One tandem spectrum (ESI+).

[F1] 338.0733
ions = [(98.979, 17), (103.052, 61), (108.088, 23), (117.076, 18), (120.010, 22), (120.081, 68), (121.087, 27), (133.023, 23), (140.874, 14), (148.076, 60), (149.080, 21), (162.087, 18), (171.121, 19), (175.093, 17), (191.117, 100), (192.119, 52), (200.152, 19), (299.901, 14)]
Ion formula probably C13H16N5O2S2+. Estimated probability 0.51. tR 3.4 min.
Ranked candidates for C13H15N5O2S2 [M+H]+: CNC(=O)C(Cc1ccccc1)NC(=O)Nc1nnc(S)s1: 0.44; something else: 0.56
Fragment ions: 103.052 C3H7N2O2+; 120.081 C8H10N+; 148.076 C9H10NO+

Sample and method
Instrument: maXis
Run details: method: Bruker maXis qTOF, positive ESI, C18 reversed phase LC-MS/MS; run type: standard; material: natural product library compound MLS001140379
Project: NIH Natural Products Library
